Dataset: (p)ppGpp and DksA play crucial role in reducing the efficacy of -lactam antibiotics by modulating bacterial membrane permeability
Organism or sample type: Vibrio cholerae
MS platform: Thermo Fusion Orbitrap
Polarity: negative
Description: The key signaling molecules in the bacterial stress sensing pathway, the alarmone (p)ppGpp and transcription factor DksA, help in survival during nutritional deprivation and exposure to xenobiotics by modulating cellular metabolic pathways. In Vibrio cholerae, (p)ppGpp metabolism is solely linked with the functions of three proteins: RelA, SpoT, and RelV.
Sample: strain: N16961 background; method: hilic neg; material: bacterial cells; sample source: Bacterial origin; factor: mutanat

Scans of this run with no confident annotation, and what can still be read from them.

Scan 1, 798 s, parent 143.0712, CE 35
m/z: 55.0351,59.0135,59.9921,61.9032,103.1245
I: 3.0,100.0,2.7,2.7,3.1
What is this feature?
C7H11O3-; most likely C7H12O3 as [M-H]-. No structure assigned. This scan alone may not settle the call. Confidence 0.83. The spectrum may be mixed.
Peak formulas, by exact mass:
  59.0135 C2H3O2-

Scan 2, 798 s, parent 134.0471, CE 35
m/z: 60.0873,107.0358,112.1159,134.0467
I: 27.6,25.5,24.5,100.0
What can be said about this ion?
Ion formula C5H4N5-; adduct and structure open. This scan alone may not settle the call.

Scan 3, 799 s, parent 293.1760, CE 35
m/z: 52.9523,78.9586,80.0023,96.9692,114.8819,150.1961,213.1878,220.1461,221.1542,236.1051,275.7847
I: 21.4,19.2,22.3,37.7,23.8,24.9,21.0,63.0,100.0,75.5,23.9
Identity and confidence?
Ion formula C17H25O4-; adduct and structure open. This scan alone may not settle the call. Confidence 0.96.
Peak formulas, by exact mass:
  220.1461 C14H20O2-•
  221.1542 C14H21O2-
  236.1051 C13H16O4-•

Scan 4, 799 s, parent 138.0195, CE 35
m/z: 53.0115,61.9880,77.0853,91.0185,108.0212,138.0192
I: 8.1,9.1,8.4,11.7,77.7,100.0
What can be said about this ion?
Ion formula C6H4NO3-; adduct and structure open.

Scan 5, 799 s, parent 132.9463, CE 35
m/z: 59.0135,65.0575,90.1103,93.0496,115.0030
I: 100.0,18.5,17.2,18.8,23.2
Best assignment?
No formula scored well. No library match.

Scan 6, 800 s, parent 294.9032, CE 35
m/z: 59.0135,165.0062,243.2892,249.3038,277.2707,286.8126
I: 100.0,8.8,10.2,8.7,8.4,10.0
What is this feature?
Likely salt cluster ion: C4H6O8ClK2-. This scan alone may not settle the call. Confidence 0.94.

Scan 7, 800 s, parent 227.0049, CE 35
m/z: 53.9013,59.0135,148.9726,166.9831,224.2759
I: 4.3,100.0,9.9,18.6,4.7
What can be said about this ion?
Neutral losses: C2H4O2 to 166.9831. No formula scored well. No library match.

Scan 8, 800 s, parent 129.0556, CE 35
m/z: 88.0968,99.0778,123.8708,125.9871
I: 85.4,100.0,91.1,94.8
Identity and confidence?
Ion formula C6H9O3-; adduct and structure open. This scan alone may not settle the call. Much of the strong signal is not assigned to this ion.
